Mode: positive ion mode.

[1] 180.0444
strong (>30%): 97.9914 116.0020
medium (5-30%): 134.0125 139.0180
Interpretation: Likely calcium adduct ion: CaC6H10N3O+. (p = 0.90). tR 524 s.

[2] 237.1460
strong (>30%): 237.1467 [C12H22NaO3+ (precursor)]
medium (5-30%): 81.0701 [C6H9+ (loss of C6H13NaO3)] 93.0700 [C7H9+ (loss of C5H13NaO3)] 95.0855 [C7H11+ (loss of C5H11NaO3)] 105.0697 [C8H9+ (loss of C4H13NaO3)] 107.0854 [C8H11+ (loss of C4H11NaO3)] 109.1012 [C8H13+ (loss of C4H9NaO3)] 113.0233 119.0854 [C9H11+ (loss of C3H11NaO3)] 121.1010 [C9H13+ (loss of C3H9NaO3)] 123.0806 [C8H11O+ (loss of C4H11NaO2)] 133.1012 [C10H13+ (loss of C2H9NaO3)] 135.1171 [C10H15+ (loss of C2H7NaO3)] 137.0959 [C9H13O+ (loss of C3H9NaO2)] 145.1013 [C11H13+ (loss of CH9NaO3)] 149.0963 [C10H13O+ (loss of C2H9NaO2)] 159.1171 [C12H15+ (loss of H7NaO3)] 161.1328 [C12H17+ (loss of H5NaO3)] 172.9776 201.1637 219.1391 219.1745
Interpretation: Best ion formula, uncertain: C12H22NaO3+. (p = 0.79). tR 564 s.

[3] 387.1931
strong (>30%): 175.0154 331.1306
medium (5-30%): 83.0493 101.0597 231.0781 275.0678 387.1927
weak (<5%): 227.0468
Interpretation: Best ion formula, uncertain: C21H27N2O5+. tR 575 s.

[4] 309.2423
strong (>30%): 99.0802 [C6H11O+] 277.2164 [C18H29O2+ (loss of CH4O)] 309.2420 [C19H33O3+ (precursor)]
medium (5-30%): 79.0545 [C6H7+] 81.0700 [C6H9+] 93.0700 [C7H9+] 95.0493 [C6H7O+] 95.0855 [C7H11+] 107.0855 [C8H11+] 109.1014 [C8H13+] 113.0964 [C7H13O+ (loss of C12H20O2)] 119.0861 [C9H11+ (loss of C10H22O3)] 121.1012 [C9H13+ (loss of C10H20O3)] 123.0802 [C8H11O+ (loss of C11H22O2)] 133.0649 [C9H9O+ (loss of C10H24O2)] 133.1010 [C10H13+ (loss of C9H20O3)] 135.1168 [C10H15+ (loss of C9H18O3)] 137.0960 [C9H13O+ (loss of C10H20O2)] 151.1118 [C10H15O+ (loss of C9H18O2)] 165.1276 [C11H17O+ (loss of C8H16O2)] 179.1426 [C12H19O+ (loss of C7H14O2)] 291.1953
Interpretation: Likely formula C19H32O3 ([M+H]+, ion C19H33O3+). (p = 0.84). tR 576 s.

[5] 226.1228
strong (>30%): 91.0543 [C7H7+ (loss of C8H9NO)]
medium (5-30%): 84.9598 143.9970 148.0757 [C9H10NO+ (loss of C6H6)] 161.9700 162.0074 181.1011 [C14H13+ (loss of CH3NO)] 226.1233 [C15H16NO+ (precursor)]
weak (<5%): 102.9701 180.0177 185.1008 194.1060
Interpretation: Best ion formula, uncertain: C15H16NO+. (p = 0.82). tR 542 s.

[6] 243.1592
strong (>30%): 147.1169 [C11H15+ (loss of C2H8O4)] 165.1276 [C11H17O+ (loss of C2H6O3)] 229.1438 [C12H21O4+ (loss of CH2)]
medium (5-30%): 81.0701 [C6H9+ (loss of C7H14O4)] 91.0543 [C7H7+ (loss of C6H16O4)] 105.0700 [C8H9+ (loss of C5H14O4)] 107.0857 [C8H11+ (loss of C5H12O4)] 119.0856 [C9H11+ (loss of C4H12O4)] 121.1012 [C9H13+ (loss of C4H10O4)] 123.1169 [C9H15+ (loss of C4H8O4)] 133.1012 [C10H13+ (loss of C3H10O4)] 157.1013 [C12H13+ (loss of CH10O4)] 175.1118 [C12H15O+ (loss of CH8O3)] 193.1224 [C12H17O2+ (loss of CH6O2)] 211.1326 [C12H19O3+ (loss of CH4O)]
weak (<5%): 79.0545 93.0701 95.0856 97.0651 [C6H9O+ (loss of C7H14O3)] 109.0647 183.1384
Interpretation: Tentatively the lipid FA 12:2;O2 methyl ester (C13H22O4, [M+H]+). (p = 0.55). tR 534 s.

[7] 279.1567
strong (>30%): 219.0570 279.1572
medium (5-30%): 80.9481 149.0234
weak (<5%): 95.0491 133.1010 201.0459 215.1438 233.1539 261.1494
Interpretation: Composition C14H24NaO4+; not identified further. This ion alone may not settle the call. tR 517 s.

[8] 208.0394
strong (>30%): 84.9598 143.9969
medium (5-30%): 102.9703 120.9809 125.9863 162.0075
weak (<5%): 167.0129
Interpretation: Likely calcium adduct ion: CaC7H10N3O2+. (p = 0.80). tR 543 s.

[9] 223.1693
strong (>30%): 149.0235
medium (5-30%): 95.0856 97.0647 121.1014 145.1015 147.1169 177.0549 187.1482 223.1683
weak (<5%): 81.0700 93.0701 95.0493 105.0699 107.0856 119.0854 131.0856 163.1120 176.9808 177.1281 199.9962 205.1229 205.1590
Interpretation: Composition C14H23O2+; not identified further. Much of the strong signal is not assigned to this ion. tR 548 s.

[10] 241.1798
strong (>30%): 95.0856 [C7H11+ (loss of C7H14O3)] 121.1013 [C9H13+ (loss of C5H12O3)] 147.1169 [C11H15+ (loss of C3H10O3)] 187.1482 [C14H19+ (loss of 3 H2O)] 200.2373 223.1693 [C14H23O2+ (loss of H2O)]
medium (5-30%): 79.0544 [C6H7+ (loss of C8H18O3)] 81.0701 [C6H9+ (loss of C8H16O3)] 83.0856 [C6H11+ (loss of C8H14O3)] 91.0542 [C7H7+ (loss of C7H18O3)] 93.0700 [C7H9+ (loss of C7H16O3)] 97.0648 [C6H9O+ (loss of C8H16O2)] 105.0699 [C8H9+ (loss of C6H16O3)] 107.0856 [C8H11+ (loss of C6H14O3)] 109.1011 [C8H13+ (loss of C6H12O3)] 111.0805 [C7H11O+ (loss of C7H14O2)] 119.0856 [C9H11+ (loss of C5H14O3)] 131.0855 [C10H11+ (loss of C4H14O3)] 135.1169 [C10H15+ (loss of C4H10O3)] 145.1013 [C11H13+ (loss of C3H12O3)] 205.1589 [C14H21O+ (loss of 2 H2O)] 241.1808 [C14H25O3+ (precursor)]
Interpretation: Tentatively the lipid FA 14:2;O (C14H24O3, [M+H]+). (p = 0.51). tR 546 s.

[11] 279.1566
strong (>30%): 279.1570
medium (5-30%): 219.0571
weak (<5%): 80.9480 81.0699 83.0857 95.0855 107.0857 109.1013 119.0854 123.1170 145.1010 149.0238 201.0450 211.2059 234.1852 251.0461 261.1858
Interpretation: Best ion formula, uncertain: C14H24NaO4+. tR 576 s.

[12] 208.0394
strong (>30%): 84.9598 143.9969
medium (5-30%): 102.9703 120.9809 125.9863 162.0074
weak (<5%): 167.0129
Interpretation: Likely calcium adduct ion: CaC7H10N3O2+. (p = 0.80). tR 514 s.

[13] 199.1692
strong (>30%): 81.0700 [C6H9+ (loss of C6H14O2)] 107.0856 [C8H11+ (loss of C4H12O2)] 125.0026 199.1692 [C12H23O2+ (precursor)]
medium (5-30%): 79.0546 [C6H7+ (loss of C6H16O2)] 83.0857 [C6H11+ (loss of C6H12O2)] 85.0649 [C5H9O+ (loss of C7H14O)] 93.0699 [C7H9+ (loss of C5H14O2)] 95.0855 [C7H11+ (loss of C5H12O2)] 97.0077 97.1011 [C7H13+ (loss of C5H10O2)] 99.0805 [C6H11O+ (loss of C6H12O)] 106.9918 109.1012 [C8H13+ (loss of C4H10O2)] 121.1013 [C9H13+ (loss of C3H10O2)] 123.1168 [C9H15+ (loss of C3H8O2)] 135.1165 [C10H15+ (loss of C2H8O2)] 158.0031 158.1539 163.1481 [C12H19+ (loss of 2 H2O)] 176.0134
weak (<5%): 137.1327 [C10H17+ (loss of C2H6O2)]
Interpretation: Likely formula C12H22O2 ([M+H]+, ion C12H23O2+). (p = 0.81). tR 525 s.

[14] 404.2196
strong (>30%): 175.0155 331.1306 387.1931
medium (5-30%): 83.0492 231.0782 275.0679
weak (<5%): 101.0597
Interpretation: Reads as metal adduct ion. (p = 0.57). tR 573 s.

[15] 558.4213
strong (>30%): 117.0910 [C6H13O2+] 175.1331 [C9H19O3+]
medium (5-30%): 87.0442 [C4H7O2+] 101.0962 [C6H13O+] 115.0756 [C6H11O2+] 233.1755 [C12H25O4+]
weak (<5%): 84.8655 99.0801 169.0081 276.2616 304.9629 335.8321 352.6816
Interpretation: [M+NH4]+ of C27H56O10; best candidate, uncertain: PPG (9), CC(O)COC(C)COC(C)COC(C)COC(C)COC(C)COC(C)COC(C)COC(C)CO. (p = 0.66). tR 506 s.
Ranked candidates for C27H56O10 [M+NH4]+: PPG (9), CC(O)COC(C)COC(C)COC(C)COC(C)COC(C)COC(C)COC(C)COC(C)CO, p=0.66; none of these, p=0.34

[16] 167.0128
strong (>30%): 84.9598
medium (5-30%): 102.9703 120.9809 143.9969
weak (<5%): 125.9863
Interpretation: Reads as inorganic or metal-containing ion. (p = 0.80). tR 547 s.

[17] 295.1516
strong (>30%): 295.1530 [C14H24NaO5+ (precursor)]
medium (5-30%): 90.9767 93.0701 [C7H9+] 95.0857 [C7H11+] 107.0855 [C8H11+ (loss of C6H13NaO5)] 158.9642 277.2172
weak (<5%): 81.0702 [C6H9+] 95.0496 [C6H7O+] 121.1012 [C9H13+ (loss of C5H11NaO5)] 123.0809 [C8H11O+ (loss of C6H13NaO4)] 125.0965 [C8H13O+ (loss of C6H11NaO4)] 126.0525 133.1010 [C10H13+ (loss of C4H11NaO5)] 135.1172 [C10H15+ (loss of C4H9NaO5)] 161.1325 [C12H17+ (loss of C2H7NaO5)] 163.1119 [C11H15O+ (loss of C3H9NaO4)] 165.1280 [C11H17O+ (loss of C3H7NaO4)] 179.1433 [C12H19O+ (loss of C2H5NaO4)] 189.1279 [C13H17O+ (loss of CH7NaO4)] 219.0574 277.1821
Interpretation: Composition C14H24NaO5+; not identified further. This ion alone may not settle the call. (p = 0.98). tR 549 s.

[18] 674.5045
strong (>30%): 117.0910 [C6H13O2+] 175.1328 [C9H19O3+]
medium (5-30%): 115.0756 [C6H11O2+] 233.1748 [C12H25O4+]
weak (<5%): 87.0445 [C4H7O2+] 99.0803 [C6H11O+] 101.0965 [C6H13O+] 380.6602
Interpretation: Likely PPG (11), CC(O)COC(C)COC(C)COC(C)COC(C)COC(C)COC(C)COC(C)COC(C)COC(C)COC(C)CO (C33H68O12, [M+NH4]+). (p = 0.71). tR 574 s.
Ranked candidates for C33H68O12 [M+NH4]+: PPG (11), CC(O)COC(C)COC(C)COC(C)COC(C)COC(C)COC(C)COC(C)COC(C)COC(C)COC(C)CO, p=0.71; none of these, p=0.29

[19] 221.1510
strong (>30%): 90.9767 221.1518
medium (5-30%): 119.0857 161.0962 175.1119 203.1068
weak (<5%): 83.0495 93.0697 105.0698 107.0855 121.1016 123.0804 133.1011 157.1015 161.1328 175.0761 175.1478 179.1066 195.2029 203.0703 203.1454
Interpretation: Best ion formula, uncertain: C12H22NaO2+. This scan alone may not settle the call. tR 522 s.

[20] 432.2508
strong (>30%): 175.0155 [C6H8O4P+] 331.1308 [C15H24O6P+ (loss of C6H15N)] 387.1935 [C19H32O6P+ (loss of C2H7N)]
medium (5-30%): 83.0492 [C5H7O+] 231.0783 [C10H16O4P+] 275.0678 [C11H16O6P+ (loss of C10H23N)]
weak (<5%): 101.0600 [C5H9O2+]
Interpretation: Best ion formula, uncertain: C21H39NO6P+. This ion alone may not settle the call. (p = 0.72). tR 575 s.

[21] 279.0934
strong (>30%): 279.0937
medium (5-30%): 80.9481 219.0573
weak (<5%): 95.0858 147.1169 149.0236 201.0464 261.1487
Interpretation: Composition C18H16OP+; not identified further. tR 552 s.

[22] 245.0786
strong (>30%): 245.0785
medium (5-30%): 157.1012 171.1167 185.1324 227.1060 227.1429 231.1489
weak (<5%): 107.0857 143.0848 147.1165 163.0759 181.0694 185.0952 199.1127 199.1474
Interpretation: Best ion formula, uncertain: C12H14NaO4+. This scan alone may not settle the call. tR 534 s.

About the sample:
Source given for the study: environmental samples
Instrument: Q Exactive
Material: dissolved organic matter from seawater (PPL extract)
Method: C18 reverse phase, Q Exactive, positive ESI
Extract: solid phase extraction (PPL), methanol
Project: Lab ETNP 2017 and 2018
MassIVE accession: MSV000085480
